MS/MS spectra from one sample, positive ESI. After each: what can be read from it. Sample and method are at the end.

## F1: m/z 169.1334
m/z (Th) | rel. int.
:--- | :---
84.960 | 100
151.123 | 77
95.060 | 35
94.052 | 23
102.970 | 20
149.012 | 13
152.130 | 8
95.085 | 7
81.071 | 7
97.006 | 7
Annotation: Ion C9H17N2O+, likely [M+H]+ of C9H16N2O; structure open. Eluted at 2.7 min.
Possible structures for C9H16N2O [M+H]+ (probability): (2-pentyl-1H-imidazol-5-yl)methanol, CCCCCc1ncc(CO)[nH]1: 49%; (5-pentyl-1H-imidazol-2-yl)methanol, CCCCCc1cnc(CO)[nH]1: 8%; [2-(3-methylbutyl)-1H-imidazol-5-yl]methanol, CC(C)CCc1ncc(CO)[nH]1: 3%; something else: 40%
Peaks: 151.123 = C9H15N2+ (H2O lost); 95.085 = C7H11+ (C2H6N2O lost); 95.060 = C5H7N2+ (C4H10O lost); 81.071 = C6H9+ (C3H8N2O lost)

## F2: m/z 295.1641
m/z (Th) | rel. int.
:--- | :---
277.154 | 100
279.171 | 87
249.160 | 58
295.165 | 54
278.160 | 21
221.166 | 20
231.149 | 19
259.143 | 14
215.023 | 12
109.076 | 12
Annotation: Tentative composition C15H23N2O4+. Eluted at 2.8 min.
Peaks: 295.165 = C15H23N2O4+ precursor; 277.154 = C15H21N2O3+ (H2O lost); 259.143 = C15H19N2O2+ (2 H2O lost); 249.160 = C14H21N2O2+ (CH2O2 lost); 231.149 = C14H19N2O+ (CH2O2 + H2O lost); 221.166 = C13H21N2O+ (C2H2O3 lost); 109.076 = C6H9N2+ (C9H14O4 lost)

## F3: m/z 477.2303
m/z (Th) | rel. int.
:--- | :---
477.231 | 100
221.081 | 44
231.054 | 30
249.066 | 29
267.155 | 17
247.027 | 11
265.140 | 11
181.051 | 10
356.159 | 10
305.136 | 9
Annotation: Ion C20H38NaO11+, likely [M+Na]+ of C20H38O11; structure open. This ion alone may not settle the call. Eluted at 2.9 min.
Peaks: 477.231 = C20H38NaO11+ precursor; 305.136 = C17H21O5+ (C3H17NaO6 lost); 267.155 = C13H24NaO4+; 265.140 = C13H22NaO4+; 247.027 = C5H11O11+; 181.051 = C9H9O4+

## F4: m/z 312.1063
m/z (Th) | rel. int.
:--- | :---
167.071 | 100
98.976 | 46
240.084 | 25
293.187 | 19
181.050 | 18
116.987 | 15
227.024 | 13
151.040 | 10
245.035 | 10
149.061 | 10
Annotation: Probably not a sample metabolite as such: calcium adduct ion, CaC17H20O3+. Eluted at 3.3 min.

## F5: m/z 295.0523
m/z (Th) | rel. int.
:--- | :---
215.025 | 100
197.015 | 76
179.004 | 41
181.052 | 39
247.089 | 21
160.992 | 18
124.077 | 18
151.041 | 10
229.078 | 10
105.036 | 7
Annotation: Reads as metal adduct ion. Eluted at 3.8 min.

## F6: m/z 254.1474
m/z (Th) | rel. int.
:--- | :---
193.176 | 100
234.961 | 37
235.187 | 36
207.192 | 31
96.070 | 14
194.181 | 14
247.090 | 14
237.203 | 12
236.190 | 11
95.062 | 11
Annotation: Low-mass fragments fit 95.062 C5H7N2+. No confident formula. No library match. Eluted at 4.1 min.

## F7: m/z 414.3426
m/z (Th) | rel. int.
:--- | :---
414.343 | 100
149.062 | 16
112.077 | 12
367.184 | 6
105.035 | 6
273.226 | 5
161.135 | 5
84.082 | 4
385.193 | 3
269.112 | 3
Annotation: Low-mass fragments fit 112.077 C6H10NO+, 84.082 C5H10N+. No confident formula. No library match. Eluted at 4.5 min.

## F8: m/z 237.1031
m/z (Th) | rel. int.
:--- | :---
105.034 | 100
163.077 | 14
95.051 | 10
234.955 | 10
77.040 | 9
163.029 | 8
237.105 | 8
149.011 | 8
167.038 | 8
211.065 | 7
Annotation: Ion C15H13N2O+, likely [M+H]+ of C15H12N2O; structure open. Eluted at 5.2 min.
Peaks: 105.034 = C7H5O+ (C8H8N2 lost); 95.051 = C6H7O+ (C9H6N2 lost); 77.040 = C6H5+ (C9H8N2O lost)

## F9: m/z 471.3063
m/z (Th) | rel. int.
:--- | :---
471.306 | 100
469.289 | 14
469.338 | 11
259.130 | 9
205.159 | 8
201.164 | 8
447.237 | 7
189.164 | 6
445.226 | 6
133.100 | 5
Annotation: No confident formula. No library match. Eluted at 5.8 min.

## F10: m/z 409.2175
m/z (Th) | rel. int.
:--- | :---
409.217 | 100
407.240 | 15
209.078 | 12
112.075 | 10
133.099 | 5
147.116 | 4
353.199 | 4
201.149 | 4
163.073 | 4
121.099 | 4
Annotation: No confident formula. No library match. Eluted at 5.8 min.

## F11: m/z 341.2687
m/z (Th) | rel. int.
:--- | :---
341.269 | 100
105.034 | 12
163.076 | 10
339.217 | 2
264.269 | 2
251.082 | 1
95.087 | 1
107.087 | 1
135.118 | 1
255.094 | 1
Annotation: Low-mass fragments fit 135.118 C10H15+, 107.087 C8H11+. Formula candidates: C20H37O4+ (45% of fragment height). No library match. Eluted at 7.1 min.

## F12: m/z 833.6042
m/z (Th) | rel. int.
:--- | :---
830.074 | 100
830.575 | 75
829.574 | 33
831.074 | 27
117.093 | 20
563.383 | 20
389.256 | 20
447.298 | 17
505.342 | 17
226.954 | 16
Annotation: Low-mass fragments fit 117.093 C6H13O2+. No confident formula. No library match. Eluted at 10.1 min.

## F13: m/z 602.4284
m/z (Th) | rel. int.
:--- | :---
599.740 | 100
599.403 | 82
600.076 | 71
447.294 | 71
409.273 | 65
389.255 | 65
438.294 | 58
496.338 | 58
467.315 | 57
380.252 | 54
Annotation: No confident formula. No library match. Eluted at 10.5 min.

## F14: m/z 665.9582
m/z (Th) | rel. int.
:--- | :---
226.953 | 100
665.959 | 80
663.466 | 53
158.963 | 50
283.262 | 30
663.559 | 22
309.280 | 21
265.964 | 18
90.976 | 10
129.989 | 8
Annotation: Reads as inorganic or metal-containing ion. Eluted at 11.9 min.

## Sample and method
Source: Homo sapiens
Acquired on: impact
Run details: material: feces; clinical group: healthy; extract: methanol-water (1:1); method: C18 reverse phase, positive ESI, Bruker Maxis Impact
Dataset: SEED Grants - - Fecal
Repository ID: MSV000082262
